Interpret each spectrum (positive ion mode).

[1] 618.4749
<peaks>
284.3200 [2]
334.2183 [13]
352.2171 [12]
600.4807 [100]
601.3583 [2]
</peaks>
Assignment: Composition C34H68NO6S+; not identified further. This scan alone may not settle the call. Much of the strong signal is not assigned to this ion. RT = 14.1 min

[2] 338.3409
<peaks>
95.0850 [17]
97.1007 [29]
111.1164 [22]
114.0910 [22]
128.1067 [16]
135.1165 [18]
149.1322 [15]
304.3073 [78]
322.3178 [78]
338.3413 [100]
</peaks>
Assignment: Composition C22H44NO+; not identified further. RT = 14.3 min.
Assigned peaks: 95.0850 = C7H11+; 97.1007 = C7H13+; 111.1164 = C8H15+; 114.0910 = C6H12NO+; 128.1067 = C7H14NO+; 135.1165 = C10H15+; 149.1322 = C11H17+; 338.3413 = C22H44NO+ (precursor)

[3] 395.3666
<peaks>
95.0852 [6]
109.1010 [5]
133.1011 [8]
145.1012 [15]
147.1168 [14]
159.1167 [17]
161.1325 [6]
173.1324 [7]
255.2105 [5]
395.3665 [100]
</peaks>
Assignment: Tentative composition C29H47+. Likely class: Steroids and steroid derivatives. RT = 13.8 min.
Candidates, with the chance of each: 0.19 Ikshusterol, CCC(CCC(C)C1CCC2C3C(O)C=C4CC(O)CCC4(C)C3CCC12C)C(C)C as [M+H-2H2O]+; 0.04 Stigmast-4-ene-3,6-diol, CCC(CCC(C)C1CCC2C3CC(O)C4=CC(O)CCC4(C)C3CCC12C)C(C)C as [M+H-2H2O]+; 0.04 CCC(CCC(C)C1CCC2C3C=CC4=CC=CCC4(C)C3CCC12C)C(C)C as [M+H]+; 0.73 something else
Assigned peaks: 95.0852 = C7H11+; 109.1010 = C8H13+; 133.1011 = C10H13+; 145.1012 = C11H13+; 147.1168 = C11H15+; 159.1167 = C12H15+; 161.1325 = C12H17+; 173.1324 = C13H17+; 255.2105 = C19H27+; 395.3665 = C29H47+ (precursor)

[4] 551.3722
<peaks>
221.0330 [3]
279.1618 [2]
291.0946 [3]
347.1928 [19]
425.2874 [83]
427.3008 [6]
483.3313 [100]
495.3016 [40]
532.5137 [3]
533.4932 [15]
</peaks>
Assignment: Tentative composition C35H51O5+. This scan alone may not settle the call. Much of the strong signal is not assigned to this ion. RT = 13.9 min

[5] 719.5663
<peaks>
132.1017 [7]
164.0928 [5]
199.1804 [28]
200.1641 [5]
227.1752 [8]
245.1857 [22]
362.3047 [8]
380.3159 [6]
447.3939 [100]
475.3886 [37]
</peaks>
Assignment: Fragments with one fitting formula: 132.1017 C6H14NO2+. Ranked ion formulas (unconfirmed): C39H80N2O7P+ (96% of fragment height). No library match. RT = 14.2 min

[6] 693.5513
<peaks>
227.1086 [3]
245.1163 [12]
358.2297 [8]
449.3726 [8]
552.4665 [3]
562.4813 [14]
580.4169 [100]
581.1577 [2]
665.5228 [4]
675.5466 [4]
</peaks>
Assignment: Ranked ion formulas (unconfirmed): C37H78N2O7P+ (85% of fragment height). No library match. RT = 13.9 min

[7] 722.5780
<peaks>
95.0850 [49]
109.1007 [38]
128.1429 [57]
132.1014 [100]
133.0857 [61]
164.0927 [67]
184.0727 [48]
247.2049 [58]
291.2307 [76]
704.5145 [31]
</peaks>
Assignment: Fragments with one fitting formula: 164.0927 C7H10N5+, 133.0857 C6H13O3+, 128.1429 C8H18N+, 109.1007 C8H13+, 95.0850 C7H11+. Formula: undetermined. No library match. RT = 13.8 min

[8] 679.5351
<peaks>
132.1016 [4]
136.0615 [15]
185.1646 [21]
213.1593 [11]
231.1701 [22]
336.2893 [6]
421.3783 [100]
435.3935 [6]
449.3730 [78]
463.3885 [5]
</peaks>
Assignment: Ranked ion formulas (unconfirmed): C36H76N2O7P+ (86% of fragment height). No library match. RT = 13.9 min

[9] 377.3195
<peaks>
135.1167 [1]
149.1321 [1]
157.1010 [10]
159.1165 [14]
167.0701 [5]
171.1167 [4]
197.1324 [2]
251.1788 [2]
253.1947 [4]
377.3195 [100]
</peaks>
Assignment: C28H41+; most likely C28H44O2 as [M+H-2H2O]+. No structure assigned. This scan alone may not settle the call. RT = 14.1 min.
Candidates for C28H44O2 [M+H-2H2O]+, with the chance of each: 0.33 1alpha-hydroxyvitamin D2, C=C1C(=CC=C2CCCC3(C)C2CCC3C(C)C=CC(C)C(C)C)CC(O)CC1O; 0.67 something else
Assigned peaks: 135.1167 = C10H15+; 149.1321 = C11H17+; 157.1010 = C12H13+; 159.1165 = C12H15+; 171.1167 = C13H15+; 197.1324 = C15H17+; 251.1788 = C19H23+; 253.1947 = C19H25+; 377.3195 = C28H41+ (precursor)

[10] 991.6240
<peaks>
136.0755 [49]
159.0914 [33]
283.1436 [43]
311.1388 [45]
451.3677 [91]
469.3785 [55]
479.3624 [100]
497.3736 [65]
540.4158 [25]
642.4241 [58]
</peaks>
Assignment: Fragments with one fitting formula: 159.0914 C10H11N2+, 136.0755 C8H10NO+. Formula: undetermined. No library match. RT = 14.3 min

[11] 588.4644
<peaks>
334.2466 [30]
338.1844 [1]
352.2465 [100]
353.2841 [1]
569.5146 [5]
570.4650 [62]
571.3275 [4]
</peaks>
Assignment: Tentative composition C33H66NO5S+. Much of the strong signal is not assigned to this ion. RT = 13.9 min

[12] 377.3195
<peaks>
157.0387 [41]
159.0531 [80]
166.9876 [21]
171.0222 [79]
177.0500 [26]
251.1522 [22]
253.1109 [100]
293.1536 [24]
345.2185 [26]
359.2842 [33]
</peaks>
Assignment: Composition C28H41+; not identified further. This scan alone may not settle the call. Much of the strong signal is not assigned to this ion. RT = 13.9 min

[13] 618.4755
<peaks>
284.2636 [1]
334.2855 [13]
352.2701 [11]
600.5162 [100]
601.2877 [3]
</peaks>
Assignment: Composition C34H68NO6S+; not identified further. This scan alone may not settle the call. Much of the strong signal is not assigned to this ion. RT = 14.0 min

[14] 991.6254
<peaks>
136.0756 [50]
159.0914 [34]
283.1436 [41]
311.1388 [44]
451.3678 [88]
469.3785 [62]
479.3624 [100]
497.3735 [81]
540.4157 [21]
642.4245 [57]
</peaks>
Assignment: Fragments with one fitting formula: 159.0914 C10H11N2+, 136.0756 C8H10NO+. Formula: undetermined. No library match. RT = 13.8 min

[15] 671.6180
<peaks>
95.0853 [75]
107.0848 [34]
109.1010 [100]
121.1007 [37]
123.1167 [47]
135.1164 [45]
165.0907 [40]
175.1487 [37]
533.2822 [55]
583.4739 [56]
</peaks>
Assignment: Fragments with one fitting formula: 135.1164 C10H15+, 123.1167 C9H15+, 121.1007 C9H13+, 109.1010 C8H13+, 107.0848 C8H11+, 95.0853 C7H11+. Formula: undetermined. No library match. RT = 13.9 min

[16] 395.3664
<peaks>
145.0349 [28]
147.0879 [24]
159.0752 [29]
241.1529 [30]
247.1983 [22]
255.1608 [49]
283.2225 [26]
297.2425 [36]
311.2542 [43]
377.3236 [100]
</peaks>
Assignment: Tentative composition C29H47+. This scan alone may not settle the call. Much of the strong signal is not assigned to this ion. RT = 14.0 min

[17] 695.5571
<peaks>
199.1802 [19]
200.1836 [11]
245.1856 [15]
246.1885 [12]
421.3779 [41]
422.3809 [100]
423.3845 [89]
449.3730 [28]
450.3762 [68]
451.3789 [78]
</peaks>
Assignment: Reads as inorganic or metal-containing ion. This scan alone may not settle the call. RT = 14.2 min

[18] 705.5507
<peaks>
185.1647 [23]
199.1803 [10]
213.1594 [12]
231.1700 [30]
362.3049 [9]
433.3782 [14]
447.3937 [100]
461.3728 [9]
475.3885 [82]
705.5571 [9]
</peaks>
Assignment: Ranked ion formulas (unconfirmed): C40H73N4O6+ (93% of fragment height). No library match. RT = 14.0 min

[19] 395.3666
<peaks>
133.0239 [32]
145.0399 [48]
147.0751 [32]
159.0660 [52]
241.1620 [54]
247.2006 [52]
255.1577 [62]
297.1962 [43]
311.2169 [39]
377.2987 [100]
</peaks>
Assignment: Tentative composition C29H47+. This scan alone may not settle the call. Much of the strong signal is not assigned to this ion. RT = 13.8 min

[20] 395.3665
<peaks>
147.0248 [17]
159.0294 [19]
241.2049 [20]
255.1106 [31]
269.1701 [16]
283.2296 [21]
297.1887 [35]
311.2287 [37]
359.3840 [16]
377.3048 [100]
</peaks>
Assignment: Tentative composition C29H47+. This scan alone may not settle the call. Much of the strong signal is not assigned to this ion. RT = 14.2 min

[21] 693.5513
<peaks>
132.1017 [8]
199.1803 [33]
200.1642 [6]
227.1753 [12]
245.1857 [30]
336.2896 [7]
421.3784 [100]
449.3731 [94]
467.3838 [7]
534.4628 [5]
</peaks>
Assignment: Fragments with one fitting formula: 132.1017 C6H14NO2+. Ranked ion formulas (unconfirmed): C37H78N2O7P+ (100% of fragment height). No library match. RT = 13.9 min

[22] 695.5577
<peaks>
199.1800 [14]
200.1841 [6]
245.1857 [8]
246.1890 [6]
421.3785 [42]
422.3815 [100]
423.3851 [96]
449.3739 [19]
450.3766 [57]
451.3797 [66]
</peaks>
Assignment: Reads as inorganic or metal-containing ion. This scan alone may not settle the call. RT = 14.0 min

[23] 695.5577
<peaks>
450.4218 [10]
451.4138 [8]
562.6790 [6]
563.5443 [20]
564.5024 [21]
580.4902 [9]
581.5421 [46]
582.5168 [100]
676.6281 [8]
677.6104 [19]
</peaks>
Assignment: Reads as inorganic or metal-containing ion. RT = 14.0 min

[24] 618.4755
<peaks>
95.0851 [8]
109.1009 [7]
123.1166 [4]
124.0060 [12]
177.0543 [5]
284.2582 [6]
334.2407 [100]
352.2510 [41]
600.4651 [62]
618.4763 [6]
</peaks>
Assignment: Tentatively CCCCCCCCCCCC=CCCCCCCC(O)C(=O)NC(CS(=O)(=O)O)C(O)CCCCCCCCCC or a related isomer (C34H67NO6S, [M+H]+). Likely class: Fatty Acyls. RT = 13.9 min.
Assigned peaks: 95.0851 = C7H11+; 109.1009 = C8H13+; 123.1166 = C9H15+; 124.0060 = C2H6NO3S+; 177.0543 = C10H9O3+; 284.2582 = C17H34NO2+; 334.2407 = C17H36NO3S+; 352.2510 = C17H38NO4S+; 600.4651 = C34H66NO5S+; 618.4763 = C34H68NO6S+ (precursor)

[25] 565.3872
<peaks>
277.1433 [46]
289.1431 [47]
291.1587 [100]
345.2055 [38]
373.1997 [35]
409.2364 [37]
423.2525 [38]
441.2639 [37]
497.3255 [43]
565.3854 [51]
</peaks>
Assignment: C36H53O5+; most likely C36H52O5 as [M+H]+. No structure assigned. RT = 14.3 min.
Assigned peaks: 277.1433 = C16H21O4+; 289.1431 = C17H21O4+; 291.1587 = C17H23O4+; 345.2055 = C21H29O4+; 373.1997 = C22H29O5+; 409.2364 = C26H33O4+; 423.2525 = C27H35O4+; 441.2639 = C27H37O5+; 497.3255 = C31H45O5+; 565.3854 = C36H53O5+ (precursor)

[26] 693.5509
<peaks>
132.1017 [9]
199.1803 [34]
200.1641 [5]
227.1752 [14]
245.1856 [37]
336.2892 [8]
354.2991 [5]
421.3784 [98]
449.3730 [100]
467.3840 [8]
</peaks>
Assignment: Fragments with one fitting formula: 132.1017 C6H14NO2+. Ranked ion formulas (unconfirmed): C37H78N2O7P+ (96% of fragment height). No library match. RT = 14.1 min

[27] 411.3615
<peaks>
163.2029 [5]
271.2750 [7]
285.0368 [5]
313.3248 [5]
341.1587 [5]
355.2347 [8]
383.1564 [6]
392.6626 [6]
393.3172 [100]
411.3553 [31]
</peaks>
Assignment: Tentative composition C29H47O+. This scan alone may not settle the call. Much of the strong signal is not assigned to this ion. RT = 13.8 min

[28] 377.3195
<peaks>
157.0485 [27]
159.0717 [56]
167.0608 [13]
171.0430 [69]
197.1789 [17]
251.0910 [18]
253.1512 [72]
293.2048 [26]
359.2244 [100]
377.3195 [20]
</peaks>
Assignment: Tentative composition C28H41+. This scan alone may not settle the call. Much of the strong signal is not assigned to this ion. RT = 14.1 min

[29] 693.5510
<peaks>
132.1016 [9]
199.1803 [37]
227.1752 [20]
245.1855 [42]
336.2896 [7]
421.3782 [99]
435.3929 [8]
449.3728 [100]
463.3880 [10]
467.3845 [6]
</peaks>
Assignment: Fragments with one fitting formula: 132.1016 C6H14NO2+. Ranked ion formulas (unconfirmed): C37H78N2O7P+ (98% of fragment height). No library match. RT = 14.3 min

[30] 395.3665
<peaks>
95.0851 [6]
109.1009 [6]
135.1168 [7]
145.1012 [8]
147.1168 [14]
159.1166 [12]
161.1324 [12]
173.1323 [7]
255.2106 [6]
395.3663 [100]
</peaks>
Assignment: Tentative composition C29H47+. Likely class: Steroids and steroid derivatives. RT = 14.2 min.
Candidates, with the chance of each: 0.19 Ikshusterol, CCC(CCC(C)C1CCC2C3C(O)C=C4CC(O)CCC4(C)C3CCC12C)C(C)C as [M+H-2H2O]+; 0.04 Stigmast-4-ene-3,6-diol, CCC(CCC(C)C1CCC2C3CC(O)C4=CC(O)CCC4(C)C3CCC12C)C(C)C as [M+H-2H2O]+; 0.04 CCC(CCC(C)C1CCC2C3C=CC4=CC=CCC4(C)C3CCC12C)C(C)C as [M+H]+; 0.73 something else
Assigned peaks: 95.0851 = C7H11+; 109.1009 = C8H13+; 135.1168 = C10H15+; 145.1012 = C11H13+; 147.1168 = C11H15+; 159.1166 = C12H15+; 161.1324 = C12H17+; 173.1323 = C13H17+; 255.2106 = C19H27+; 395.3663 = C29H47+ (precursor)

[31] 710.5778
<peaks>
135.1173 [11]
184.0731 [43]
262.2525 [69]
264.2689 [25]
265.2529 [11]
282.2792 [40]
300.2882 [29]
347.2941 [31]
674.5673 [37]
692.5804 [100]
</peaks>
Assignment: Fragments with one fitting formula: 135.1173 C10H15+. Formula: undetermined. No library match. RT = 14.3 min

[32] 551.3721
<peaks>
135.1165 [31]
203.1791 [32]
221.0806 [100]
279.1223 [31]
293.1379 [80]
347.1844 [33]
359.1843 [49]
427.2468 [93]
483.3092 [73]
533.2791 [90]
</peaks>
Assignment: Tentative composition C35H51O5+. Likely class: Prenol lipids. RT = 14.1 min.
Candidates for C35H50O5 [M+H]+, with the chance of each: 0.06 CC(C)=CCCC1(C)C(CC=C(C)C)CC2(CC=C(C)C)C(=O)C1(C(=O)C(C)C)C(=O)C1=C2OC(C)(C)C2OC12 (in silico); 0.04 CC(C)=CCCC(C)=CCC12CC3C(C4OC4(C)C)C(CC=C(C)C)(C1=O)C(=O)C(C(=O)C(C)C)(C2=O)C3(C)C; 0.90 something else
Assigned peaks: 135.1165 = C10H15+; 203.1791 = C15H23+; 221.0806 = C12H13O4+; 279.1223 = C15H19O5+; 293.1379 = C16H21O5+; 347.1844 = C20H27O5+; 359.1843 = C21H27O5+; 427.2468 = C26H35O5+; 483.3092 = C30H43O5+

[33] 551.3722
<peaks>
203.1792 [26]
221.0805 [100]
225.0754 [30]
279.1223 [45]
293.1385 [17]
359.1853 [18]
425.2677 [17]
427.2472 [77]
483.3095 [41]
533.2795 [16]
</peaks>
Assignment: Tentative composition C35H51O5+. Likely class: Prenol lipids. RT = 13.9 min.
Candidates for C35H50O5 [M+H]+, with the chance of each: 0.06 CC(C)=CCCC1(C)C(CC=C(C)C)CC2(CC=C(C)C)C(=O)C1(C(=O)C(C)C)C(=O)C1=C2OC(C)(C)C2OC12 (in silico); 0.04 CC(C)=CCCC(C)=CCC12CC3C(C4OC4(C)C)C(CC=C(C)C)(C1=O)C(=O)C(C(=O)C(C)C)(C2=O)C3(C)C; 0.90 something else
Assigned peaks: 203.1792 = C15H23+; 221.0805 = C12H13O4+; 225.0754 = C11H13O5+; 279.1223 = C15H19O5+; 293.1385 = C16H21O5+; 359.1853 = C21H27O5+; 425.2677 = C27H37O4+; 427.2472 = C26H35O5+; 483.3095 = C30H43O5+

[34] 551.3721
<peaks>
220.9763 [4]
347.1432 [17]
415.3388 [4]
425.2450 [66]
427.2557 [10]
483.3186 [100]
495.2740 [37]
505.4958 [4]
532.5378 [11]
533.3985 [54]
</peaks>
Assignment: Tentative composition C35H51O5+. This scan alone may not settle the call. Much of the strong signal is not assigned to this ion. RT = 14.1 min

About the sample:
Source given for the study: soil microbial community
MS platform: LTQ Orbitrap Velos Pro
Study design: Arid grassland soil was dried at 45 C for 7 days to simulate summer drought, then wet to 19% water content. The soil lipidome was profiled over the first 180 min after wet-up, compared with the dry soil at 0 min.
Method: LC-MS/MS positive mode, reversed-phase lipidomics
Material: arid grassland soil
Time: 10 min after wet-up
Treatment: rewetting with water to 19% gravimetric water
Title: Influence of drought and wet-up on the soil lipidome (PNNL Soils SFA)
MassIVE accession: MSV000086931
